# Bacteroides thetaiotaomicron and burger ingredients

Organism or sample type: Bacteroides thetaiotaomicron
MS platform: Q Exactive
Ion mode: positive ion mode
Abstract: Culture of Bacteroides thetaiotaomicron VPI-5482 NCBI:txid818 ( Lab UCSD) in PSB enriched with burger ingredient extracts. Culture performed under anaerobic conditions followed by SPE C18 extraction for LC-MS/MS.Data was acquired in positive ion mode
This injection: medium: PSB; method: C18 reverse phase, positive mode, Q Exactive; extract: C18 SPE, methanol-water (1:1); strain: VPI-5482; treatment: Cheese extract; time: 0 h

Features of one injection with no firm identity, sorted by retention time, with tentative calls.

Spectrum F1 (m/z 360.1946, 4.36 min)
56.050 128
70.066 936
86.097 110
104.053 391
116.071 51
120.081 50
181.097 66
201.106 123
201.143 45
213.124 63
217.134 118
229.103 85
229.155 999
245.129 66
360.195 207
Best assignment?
Likely formula C16H29N3O4S ([M+H]+, ion C16H30N3O4S+). Likely class: Carboxylic acids and derivatives. Confidence 0.90.
Possible structures for C16H29N3O4S [M+H]+ (probability): Met-Pro-Leu, CSCCC(N)C(=O)N1CCCC1C(=O)NC(CC(C)C)C(=O)O 20%; Met-Pro-Ile, CCC(C)C(NC(=O)C1CCCN1C(=O)C(N)CCSC)C(=O)O 17%; other 63%
Annotated peaks: 56.050 C3H6N+; 70.066 C4H8N+; 86.097 C5H12N+; 104.053 C4H10NS+; 116.071 C5H10NO2+; 120.081 C8H10N+; 181.097 C9H13N2O2+ (C7H17NO2S lost); 201.106 C9H17N2OS+ (C7H13NO3 lost); 201.143 C10H21N2S+ (C6H9NO4 lost); 213.124 C10H17N2O3+ (C6H13NOS lost); 217.134 C13H17N2O+ (C3H13NO3S lost); 229.155 C11H21N2O3+ (C5H9NOS lost); 245.129 C14H17N2O2+ (C2H13NO2S lost); 360.195 C16H30N3O4S+ precursor

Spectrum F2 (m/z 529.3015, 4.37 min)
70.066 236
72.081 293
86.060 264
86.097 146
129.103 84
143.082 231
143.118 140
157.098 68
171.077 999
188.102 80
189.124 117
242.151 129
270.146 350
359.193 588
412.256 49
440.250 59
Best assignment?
Likely formula C23H40N6O8 ([M+H]+, ion C23H41N6O8+). Likely class: Carboxylic acids and derivatives. Confidence 0.90.
Annotated peaks: 70.066 C4H8N+; 72.081 C4H10N+; 86.060 C4H8NO+; 86.097 C5H12N+; 129.103 C6H13N2O+; 143.082 C6H11N2O2+; 143.118 C7H15N2O+; 157.098 C7H13N2O2+; 171.077 C7H11N2O3+; 189.124 C8H17N2O3+; 242.151 C11H20N3O3+; 270.146 C12H20N3O4+; 359.193 C15H27N4O6+ (C8H14N2O2 lost); 412.256 C19H34N5O5+ (C4H7NO3 lost); 440.250 C20H34N5O6+ (C3H7NO2 lost)

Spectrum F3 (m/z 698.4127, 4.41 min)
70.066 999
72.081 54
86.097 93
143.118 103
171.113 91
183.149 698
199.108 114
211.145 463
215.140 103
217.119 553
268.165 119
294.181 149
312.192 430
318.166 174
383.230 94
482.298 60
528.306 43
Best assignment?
Likely formula C32H55N7O10 ([M+H]+, ion C32H56N7O10+). Confidence 0.84.
Annotated peaks: 70.066 C4H8N+; 72.081 C4H10N+; 86.097 C5H12N+; 143.118 C7H15N2O+; 171.113 C8H15N2O2+; 183.149 C10H19N2O+; 199.108 C9H15N2O3+; 211.145 C11H19N2O2+; 215.140 C10H19N2O3+; 217.119 C9H17N2O4+; 268.165 C13H22N3O3+; 294.181 C15H24N3O3+; 312.192 C15H26N3O4+; 318.166 C13H24N3O6+; 383.230 C18H31N4O5+

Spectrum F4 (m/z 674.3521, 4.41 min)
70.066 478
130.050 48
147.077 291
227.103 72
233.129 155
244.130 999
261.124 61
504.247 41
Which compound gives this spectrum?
[M+H]+ of C32H47N7O9; a weak lead is CC(N)C(=O)NC(C(=O)N1CCCC1C(=O)NC(Cc1ccc(O)cc1)C(=O)N1CCCC1C(=O)NC(CCC(N)=O)C(=O)O)C(C)C or something close to it. Likely class: Carboxylic acids and derivatives. Confidence 0.52.
Possible structures for C32H47N7O9 [M+H]+ (probability): CC(N)C(=O)NC(C(=O)N1CCCC1C(=O)NC(Cc1ccc(O)cc1)C(=O)N1CCCC1C(=O)NC(CCC(N)=O)C(=O)O)C(C)C 37%; other 63%
Annotated peaks: 70.066 C4H8N+; 130.050 C5H8NO3+; 147.077 C5H11N2O3+; 227.103 C10H15N2O4+; 233.129 C13H17N2O2+; 244.130 C10H18N3O4+; 261.124 C14H17N2O3+; 504.247 C24H34N5O7+ (C8H14N2O2 lost)

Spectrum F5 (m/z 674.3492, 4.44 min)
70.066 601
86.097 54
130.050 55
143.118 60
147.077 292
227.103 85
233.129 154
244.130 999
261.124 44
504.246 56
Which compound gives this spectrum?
[M+H]+ of C32H47N7O9; a weak lead is CC(N)C(=O)NC(C(=O)N1CCCC1C(=O)NC(Cc1ccc(O)cc1)C(=O)N1CCCC1C(=O)NC(CCC(N)=O)C(=O)O)C(C)C or something close to it. Likely class: Carboxylic acids and derivatives. Confidence 0.52.
Possible structures for C32H47N7O9 [M+H]+ (probability): CC(N)C(=O)NC(C(=O)N1CCCC1C(=O)NC(Cc1ccc(O)cc1)C(=O)N1CCCC1C(=O)NC(CCC(N)=O)C(=O)O)C(C)C 37%; other 63%
Annotated peaks: 70.066 C4H8N+; 86.097 C5H12N+; 130.050 C5H8NO3+; 143.118 C7H15N2O+; 147.077 C5H11N2O3+; 227.103 C10H15N2O4+; 233.129 C13H17N2O2+; 244.130 C10H18N3O4+; 261.124 C14H17N2O3+; 504.246 C24H34N5O7+ (C8H14N2O2 lost)

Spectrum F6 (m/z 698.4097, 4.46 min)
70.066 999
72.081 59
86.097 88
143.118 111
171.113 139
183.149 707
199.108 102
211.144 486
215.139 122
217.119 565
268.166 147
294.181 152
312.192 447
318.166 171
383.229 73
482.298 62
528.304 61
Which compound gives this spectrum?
Likely formula C32H55N7O10 ([M+H]+, ion C32H56N7O10+). Confidence 0.84.
Annotated peaks: 70.066 C4H8N+; 72.081 C4H10N+; 86.097 C5H12N+; 143.118 C7H15N2O+; 171.113 C8H15N2O2+; 183.149 C10H19N2O+; 199.108 C9H15N2O3+; 211.144 C11H19N2O2+; 215.139 C10H19N2O3+; 217.119 C9H17N2O4+; 268.166 C13H22N3O3+; 294.181 C15H24N3O3+; 528.304 C24H42N5O8+ (C8H14N2O2 lost)

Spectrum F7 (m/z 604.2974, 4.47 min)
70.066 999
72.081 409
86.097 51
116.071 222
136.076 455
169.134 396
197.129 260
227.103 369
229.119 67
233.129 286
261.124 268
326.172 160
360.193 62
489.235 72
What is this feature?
[M+H]+ of C29H41N5O9; a weak lead is beta-casochemotide-1, CC(C)C(NC(=O)C1CCCN1C(=O)C(N)Cc1ccc(O)cc1)C(=O)NC(CCC(=O)O)C(=O)N1CCCC1C(=O)O or something close to it. Likely class: Polypeptides. Confidence 0.53.
Possible structures for C29H41N5O9 [M+H]+ (probability): beta-casochemotide-1, CC(C)C(NC(=O)C1CCCN1C(=O)C(N)Cc1ccc(O)cc1)C(=O)NC(CCC(=O)O)C(=O)N1CCCC1C(=O)O 50%; other 50%
Annotated peaks: 70.066 C4H8N+; 72.081 C4H10N+; 86.097 C5H12N+; 116.071 C5H10NO2+; 136.076 C8H10NO+; 169.134 C9H17N2O+; 197.129 C10H17N2O2+; 227.103 C10H15N2O4+; 229.119 C10H17N2O4+; 233.129 C13H17N2O2+; 261.124 C14H17N2O3+; 326.172 C15H24N3O5+; 360.193 C19H26N3O4+; 489.235 C24H33N4O7+ (C5H9NO2 lost)

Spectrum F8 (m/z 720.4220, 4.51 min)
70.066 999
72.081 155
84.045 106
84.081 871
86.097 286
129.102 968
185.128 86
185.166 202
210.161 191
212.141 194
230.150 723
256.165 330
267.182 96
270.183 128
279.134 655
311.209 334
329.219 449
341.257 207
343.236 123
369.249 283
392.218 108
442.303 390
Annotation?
By mass alone: 129.102 C6H13N2O+, 86.097 C5H12N+, 84.081 C5H10N+, 84.045 C4H6NO+, 72.081 C4H10N+, 70.066 C4H8N+. Often a marker: 86.097 (leucine or isoleucine immonium), 84.081 (lysine or pipecolate immonium), 70.066 (proline immonium); isomers are possible.
